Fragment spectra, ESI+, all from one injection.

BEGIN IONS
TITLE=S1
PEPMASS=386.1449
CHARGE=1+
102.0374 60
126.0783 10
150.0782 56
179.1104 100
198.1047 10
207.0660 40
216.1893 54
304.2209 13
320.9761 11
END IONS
Composition C17H24NO9+; not identified further. This scan alone may not settle the call. Much of the strong signal is not assigned to this ion. RT 327 s. CE 30.

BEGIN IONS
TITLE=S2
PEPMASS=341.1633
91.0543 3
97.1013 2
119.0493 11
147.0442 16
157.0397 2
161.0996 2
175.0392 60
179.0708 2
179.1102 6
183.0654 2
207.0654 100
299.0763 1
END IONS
Tentative formulas, best first: C16H26N2O4P+ (score 0.16, explains 87%). The spectrum may be mixed. RT 327 s. CE 30.

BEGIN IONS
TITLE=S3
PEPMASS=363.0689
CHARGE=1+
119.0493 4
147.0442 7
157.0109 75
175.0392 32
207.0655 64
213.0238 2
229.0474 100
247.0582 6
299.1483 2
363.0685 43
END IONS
[M+Na]+ of C15H16O9, probably Sinapoyl malate, COc1cc(C=CC(=O)OC(CC(=O)O)C(=O)O)cc(OC)c1O. Class: Cinnamic acids and derivatives. RT 328 s. CE 30.
Ranked candidates for C15H16O9 [M+Na]+: Sinapoyl malate, COc1cc(C=CC(=O)OC(CC(=O)O)C(=O)O)cc(OC)c1O: 83% | none of these: 17%

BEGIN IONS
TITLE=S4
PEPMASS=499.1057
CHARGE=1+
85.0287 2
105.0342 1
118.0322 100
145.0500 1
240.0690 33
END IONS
[M+NH4]+ of C17H23NO11S2; best candidate, uncertain: Glucomalcomiin, O=C(OCCCC(=NOS(=O)(=O)O)SC1OC(CO)C(O)C(O)C1O)c1ccccc1. RT 328 s. CE 30.
Ranked candidates for C17H23NO11S2 [M+NH4]+: Glucomalcomiin, O=C(OCCCC(=NOS(=O)(=O)O)SC1OC(CO)C(O)C(O)C1O)c1ccccc1: 64% | O=C(OCCCC(SC1OC(CO)C(O)C(O)C1O)=[N+]([O-])S(=O)(=O)O)c1ccccc1: 5% | 2-Benzoyloxy-1-methylethyl glucosinolate, CC(COC(=O)c1ccccc1)C(=NOS(=O)(=O)O)SC1OC(CO)C(O)C(O)C1O: 4% | O=C(OCCCC(=NOS(=O)(=O)O)SC1OC(O)C(O)C(O)C1CO)c1ccccc1: 4% | none of these: 23%

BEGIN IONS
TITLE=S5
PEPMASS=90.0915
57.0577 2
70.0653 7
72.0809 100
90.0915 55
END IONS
Losses from the precursor: H2O to 72.0809. [M+H]+ of C4H11NO, probably Dimethylethanolamine, CN(C)CCO. Class: Organonitrogen compounds. RT 328 s. CE 30.
Ranked candidates for C4H11NO [M+H]+: Dimethylethanolamine, CN(C)CCO: 77% | none of these: 23%

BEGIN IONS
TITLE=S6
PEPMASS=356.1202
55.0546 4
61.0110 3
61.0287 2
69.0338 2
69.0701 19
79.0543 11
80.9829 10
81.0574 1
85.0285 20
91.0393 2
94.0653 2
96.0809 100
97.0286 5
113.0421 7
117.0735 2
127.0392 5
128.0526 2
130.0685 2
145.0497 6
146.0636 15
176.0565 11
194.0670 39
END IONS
Losses from the precursor: C6H10O5 to 194.0670, C6H12O6 to 176.0565. [M+H]+ of C13H25NO6S2, probably 5-Methylthiopentyldesulfoglucosinolate, CSCCCCCC(=NO)SC1OC(CO)C(O)C(O)C1O. Class: Organooxygen compounds. RT 329 s. CE 30.
Ranked candidates for C13H25NO6S2 [M+H]+: 5-Methylthiopentyldesulfoglucosinolate, CSCCCCCC(=NO)SC1OC(CO)C(O)C(O)C1O: 70% | C[S+]([O-])CCCCCC(=N)SC1OC(CO)C(O)C(O)C1O: 4% | none of these: 26%

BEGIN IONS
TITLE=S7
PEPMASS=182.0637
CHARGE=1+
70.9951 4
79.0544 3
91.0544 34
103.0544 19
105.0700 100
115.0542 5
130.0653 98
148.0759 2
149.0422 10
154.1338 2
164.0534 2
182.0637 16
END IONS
Fragments: 130.0653 C9H8N+, 105.0700 C8H9+, 91.0544 C7H7+. [M+H]+ of C9H11NOS, probably N-hydroxy-3-phenylpropanethioamide, ONC(=S)CCc1ccccc1. Class: Benzene and substituted derivatives. RT 329 s. CE 30.
Ranked candidates for C9H11NOS [M+H]+: N-hydroxy-3-phenylpropanethioamide, ONC(=S)CCc1ccccc1: 72% | none of these: 28%

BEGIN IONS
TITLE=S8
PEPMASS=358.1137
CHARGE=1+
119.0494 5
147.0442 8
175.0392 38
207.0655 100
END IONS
[M+NH4]+ of C15H16O9; best candidate, uncertain: Sinapoyl malate, COc1cc(C=CC(=O)OC(CC(=O)O)C(=O)O)cc(OC)c1O. Class: Cinnamic acids and derivatives. RT 329 s. CE 30.
Ranked candidates for C15H16O9 [M+NH4]+: Sinapoyl malate, COc1cc(C=CC(=O)OC(CC(=O)O)C(=O)O)cc(OC)c1O: 55% | none of these: 45%

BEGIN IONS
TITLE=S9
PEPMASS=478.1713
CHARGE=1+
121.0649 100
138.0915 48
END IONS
Tentative composition C23H28NO10+. RT 330 s. CE 30.

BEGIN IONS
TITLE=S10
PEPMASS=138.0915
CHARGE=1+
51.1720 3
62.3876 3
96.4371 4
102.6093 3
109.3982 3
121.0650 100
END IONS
Losses from the precursor: NH3 to 121.0650. Composition C8H12NO+; not identified further. This scan alone may not settle the call. RT 330 s. CE 30.

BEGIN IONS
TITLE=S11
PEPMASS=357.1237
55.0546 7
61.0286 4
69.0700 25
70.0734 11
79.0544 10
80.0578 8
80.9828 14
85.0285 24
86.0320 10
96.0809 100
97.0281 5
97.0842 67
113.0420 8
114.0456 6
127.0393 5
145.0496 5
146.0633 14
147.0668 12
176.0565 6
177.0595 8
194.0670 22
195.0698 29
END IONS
Losses from the precursor: C6H10O5 to 195.0698. [M+H]+ of C13H25NO6S2; best candidate, uncertain: 5-Methylthiopentyldesulfoglucosinolate, CSCCCCCC(=NO)SC1OC(CO)C(O)C(O)C1O. Class: Organooxygen compounds. What was isolated is the M+1 isotope of that ion. RT 330 s. CE 30.

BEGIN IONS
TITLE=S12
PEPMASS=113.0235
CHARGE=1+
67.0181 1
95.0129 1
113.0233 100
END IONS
Losses from the precursor: H2O to 95.0129, CH2O2 to 67.0181. Peaks explained: 95.0129 C5H3O2+, 67.0181 C4H3O+. C5H5O3+; most likely C5H4O3 as [M+H]+. No structure assigned. RT 331 s. CE 30.
Ranked candidates for C5H4O3 [M+H]+: 3-Hydroxy-4H-pyran-4-one, O=c1ccocc1O: 9% | 3-hydroxy-2H-pyran-2-one, O=c1occcc1O: 4% | 5-hydroxypyran-2-one, O=c1ccc(O)co1: 4% | none of these: 83%

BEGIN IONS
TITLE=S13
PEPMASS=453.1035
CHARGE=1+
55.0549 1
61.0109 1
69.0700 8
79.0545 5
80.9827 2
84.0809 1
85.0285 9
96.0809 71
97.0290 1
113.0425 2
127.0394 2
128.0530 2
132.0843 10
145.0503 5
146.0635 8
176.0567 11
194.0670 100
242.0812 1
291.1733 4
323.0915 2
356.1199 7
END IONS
[M+NH4]+ of C13H25NO9S3; best candidate, uncertain: 5-Methylthio-n-pentyl glucosinolate, CSCCCCCC(=NOS(=O)(=O)O)SC1OC(CO)C(O)C(O)C1O. Class: Organooxygen compounds. RT 331 s. CE 30.
Ranked candidates for C13H25NO9S3 [M+NH4]+: 5-Methylthio-n-pentyl glucosinolate, CSCCCCCC(=NOS(=O)(=O)O)SC1OC(CO)C(O)C(O)C1O: 66% | none of these: 34%

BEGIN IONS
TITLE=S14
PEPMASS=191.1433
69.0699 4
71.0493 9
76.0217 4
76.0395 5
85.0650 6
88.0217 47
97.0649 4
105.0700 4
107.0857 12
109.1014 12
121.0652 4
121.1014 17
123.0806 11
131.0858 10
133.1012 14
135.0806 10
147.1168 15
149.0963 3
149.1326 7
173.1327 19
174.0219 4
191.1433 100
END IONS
Losses from the precursor: H2O to 173.1327, C2H2O to 149.1326, C4H8 to 135.0806, C5H8 to 123.0806. Fragment formulas: 173.1327 C13H17+, 147.1168 C11H15+, 133.1012 C10H13+, 121.1014 C9H13+, 109.1014 C8H13+, 107.0857 C8H11+. Composition C13H19O+; not identified further. RT 332 s. CE 30.

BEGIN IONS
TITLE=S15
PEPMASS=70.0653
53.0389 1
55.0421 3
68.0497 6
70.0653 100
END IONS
Composition C4H8N+; not identified further. RT 332 s. CE 30.

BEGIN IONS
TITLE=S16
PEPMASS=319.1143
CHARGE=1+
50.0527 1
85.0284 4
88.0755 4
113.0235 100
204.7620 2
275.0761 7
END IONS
Tentative composition C12H19N2O8+. RT 334 s. CE 30.

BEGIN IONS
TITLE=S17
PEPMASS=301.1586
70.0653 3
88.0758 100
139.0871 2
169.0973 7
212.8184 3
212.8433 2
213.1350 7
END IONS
Tentative formulas, best first: C14H25N2O3S+ (score 0.82, explains 75%). The first would be C14H24N2O3S as [M+H]+. If C14H25N2O3S+: fragments: 169.0973 C8H13N2O2+, 88.0758 C4H10NO+. RT 334 s. CE 30.

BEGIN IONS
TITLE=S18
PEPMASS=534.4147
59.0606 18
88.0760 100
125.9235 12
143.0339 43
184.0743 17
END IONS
Fragments with one fitting formula: 143.0339 C6H7O4+, 88.0760 C4H10NO+, 59.0606 C2H7N2+. RT 334 s. CE 30.

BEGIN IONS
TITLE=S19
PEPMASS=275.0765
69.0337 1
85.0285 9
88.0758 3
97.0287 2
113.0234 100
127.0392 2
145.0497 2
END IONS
Losses from the precursor: C6H10O5 to 113.0234. Tentatively Erigeroside, O=c1ccocc1OC1OC(CO)C(O)C(O)C1O or a related isomer (C11H14O8, [M+H]+). Class: Organooxygen compounds. RT 335 s. CE 30.
Ranked candidates for C11H14O8 [M+H]+: Erigeroside, O=c1ccocc1OC1OC(CO)C(O)C(O)C1O: 54% | none of these: 46%

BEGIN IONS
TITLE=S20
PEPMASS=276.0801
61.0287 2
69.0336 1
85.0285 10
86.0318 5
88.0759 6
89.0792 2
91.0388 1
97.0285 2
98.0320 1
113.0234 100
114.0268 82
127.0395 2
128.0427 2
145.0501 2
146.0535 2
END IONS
Losses from the precursor: C6H10O5 to 114.0268. C11H15O8+; most likely C11H14O8 as [M+H]+. No structure assigned. Class: Organooxygen compounds. What was isolated is the M+1 isotope of that ion. RT 335 s. CE 30.

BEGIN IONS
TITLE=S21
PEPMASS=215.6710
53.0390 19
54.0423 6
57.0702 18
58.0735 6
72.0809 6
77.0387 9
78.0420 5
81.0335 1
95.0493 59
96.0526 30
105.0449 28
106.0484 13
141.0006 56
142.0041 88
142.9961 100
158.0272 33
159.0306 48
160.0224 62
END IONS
No annotation. The spectrum may be mixed. RT 335 s. CE 30.

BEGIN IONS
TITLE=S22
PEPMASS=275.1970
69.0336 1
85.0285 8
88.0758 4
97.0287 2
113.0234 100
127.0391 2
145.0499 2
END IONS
Fragments with one fitting formula: 85.0285 C4H5O2+. The spectrum may be mixed. RT 335 s. CE 30.

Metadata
Organism: Arabidopsis thaliana
Mass spectrometer: Thermo Q Exactive HF hybrid Orbitrap
Method: HILIC amide, positive mode
Material: plant tissue
Project: Arabidopsis Nit1 knockout metabolomics
